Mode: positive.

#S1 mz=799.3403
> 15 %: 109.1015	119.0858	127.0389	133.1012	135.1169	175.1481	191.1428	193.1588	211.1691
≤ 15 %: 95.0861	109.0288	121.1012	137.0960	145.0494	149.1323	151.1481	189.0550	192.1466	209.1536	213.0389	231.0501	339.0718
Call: Small ions: 149.1323 C11H17+, 137.0960 C9H13O+, 135.1169 C10H15+, 133.1012 C10H13+, 127.0389 C6H7O3+, 121.1012 C9H13+, 119.0858 C9H11+, 109.1015 C8H13+, 109.0288 C6H5O2+, 95.0861 C7H11+. No formula scored well. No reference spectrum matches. Eluted at 6.2 min.

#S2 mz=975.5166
> 15 %: 85.0289 [C4H5O2+]	95.0859 [C7H11+]	129.0546 [C6H9O3+]	141.0182 [C6H5O4+]	147.0654 [C6H11O4+]	149.1326 [C11H17+]	177.1638 [C13H21+]	189.1637 [C14H21+]	203.1792 [C15H23+]	397.3095 [C27H41O2+]	419.3308 [C30H43O+]	425.3413 [C29H45O2+]	437.3412 [C30H45O2+]	455.3517 [C30H47O3+]	473.3626 [C30H49O4+]
≤ 15 %: 71.0498 [C4H7O+]	135.1167 [C10H15+]	163.0599 [C6H11O5+]	175.1478 [C13H19+]	207.1742 [C14H23O+]	231.1742 [C16H23O+]	249.1847 [C16H25O2+]
Call: Tentatively CC1OC(OC2C(OC3C(OC4CCC5(C)C(CCC6(C)C5CC=C5C7CC(C)(CO)C(O)C(O)C7(C)CCC56C)C4(C)CO)OC(C(=O)O)C(O)C3O)OC(CO)C(O)C2O)C(O)C(O)C1O or a related isomer (C48H78O20, [M+H]+). Class: Prenol lipids. Eluted at 6.3 min.

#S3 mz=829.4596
> 15 %: 85.0288 [C4H5O2+]	91.0393 [C3H7O3+]	109.1015 [C8H13+]	127.0391 [C6H7O3+]	135.1168 [C10H15+]	141.0181 [C6H5O4+]	145.0492 [C6H9O4+]	149.1329 [C11H17+]	159.0288 [C6H7O5+]	163.0602 [C6H11O5+]	175.1483 [C13H19+]	177.1634 [C13H21+]	189.1631 [C14H21+]	193.1583 [C13H21O+]	203.1791 [C15H23+]	211.1695 [C13H23O2+]	397.3097 [C27H41O2+]	419.3296 [C30H43O+]	425.3409 [C29H45O2+]	437.3409 [C30H45O2+]	455.3514 [C30H47O3+]	473.3622 [C30H49O4+]
Call: Tentatively CC1(CO)CC2C3=CCC4C5(C)CCC(OC6OC(C(=O)O)C(O)C(O)C6OC6OC(CO)C(O)C(O)C6O)C(C)(CO)C5CCC4(C)C3(C)CCC2(C)C(O)C1O or a related isomer (C42H68O16, [M+H]+). Eluted at 6.3 min.

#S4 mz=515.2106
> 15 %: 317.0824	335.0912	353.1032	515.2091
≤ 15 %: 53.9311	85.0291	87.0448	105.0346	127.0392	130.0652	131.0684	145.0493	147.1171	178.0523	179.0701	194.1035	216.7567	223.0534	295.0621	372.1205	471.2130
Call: Small ions: 147.1171 C11H15+, 130.0652 C9H8N+, 127.0392 C6H7O3+. Possible markers: 130.0652 (indole methylene). No formula scored well. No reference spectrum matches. Eluted at 6.2 min.

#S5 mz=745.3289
> 15 %: 103.0394 [C4H7O3+]	109.0287 [C6H5O2+]	127.0391 [C6H7O3+]	127.0754 [C7H11O2+]	133.1015 [C10H13+]	137.0963 [C9H13O+]	145.0859 [C7H13O3+]	191.1430 [C13H19O+]	209.1535 [C13H21O2+]	213.0392 [C9H9O6+]	231.0502 [C9H11O7+]
≤ 15 %: 85.0288 [C4H5O2+]	145.0494 [C6H9O4+]	147.0289 [C5H7O5+]	189.0544 [C11H9O3+]	195.0286 [C9H7O5+]	273.0613 [C11H13O8+]	321.0602 [C15H13O8+]	339.0709 [C15H15O9+]	355.1174 [C20H19O6+]	357.0831 [C15H17O10+]	375.0905
Call: Ion formula probably C35H53O17+. Eluted at 6.2 min.

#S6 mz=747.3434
> 15 %: 103.0393 [C4H7O3+]	109.0287 [C6H5O2+]	127.0390 [C6H7O3+]	127.0754 [C7H11O2+]	135.1169 [C10H15+]	145.0858 [C7H13O3+]	175.1482 [C13H19+]	193.1587 [C13H21O+]	211.1691 [C13H23O2+]	231.0498 [C9H11O7+]	357.0813 [C15H17O10+]
≤ 15 %: 85.0289 [C4H5O2+]	97.0288 [C5H5O2+]	109.1014 [C8H13+]	119.0857 [C9H11+]	145.0495 [C6H9O4+]	189.0543 [C11H9O3+]	195.0288 [C9H7O5+]	213.0392 [C9H9O6+]	321.0604 [C15H13O8+]	339.0706 [C15H15O9+]	375.0920 [C15H19O11+]
Call: Ion formula probably C35H55O17+. This ion alone may not settle the call. Eluted at 6.2 min.

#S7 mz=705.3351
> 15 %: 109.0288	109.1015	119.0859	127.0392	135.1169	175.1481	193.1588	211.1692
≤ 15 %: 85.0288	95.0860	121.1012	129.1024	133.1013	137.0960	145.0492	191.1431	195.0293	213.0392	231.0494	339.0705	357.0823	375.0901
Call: Small ions: 137.0960 C9H13O+, 135.1169 C10H15+, 133.1013 C10H13+, 129.1024 C6H13N2O+, 127.0392 C6H7O3+, 119.0859 C9H11+, 109.1015 C8H13+, 109.0288 C6H5O2+, 95.0860 C7H11+, 85.0288 C4H5O2+. Tentative formulas, best first: C33H53O16+ 0.34. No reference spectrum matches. Eluted at 6.1 min.

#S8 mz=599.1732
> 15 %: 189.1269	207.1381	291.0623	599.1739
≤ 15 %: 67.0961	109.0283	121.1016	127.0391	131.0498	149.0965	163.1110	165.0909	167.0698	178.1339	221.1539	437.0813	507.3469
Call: Small ions: 149.0965 C10H13O+, 127.0391 C6H7O3+, 121.1016 C9H13+, 109.0283 C6H5O2+. No formula scored well. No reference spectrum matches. Eluted at 6.2 min.

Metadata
Species: Brassica oleracea
Mass spectrometer: Orbitrap Fusion
Setting: botanical garden, adult live plants
Material: stem
Project: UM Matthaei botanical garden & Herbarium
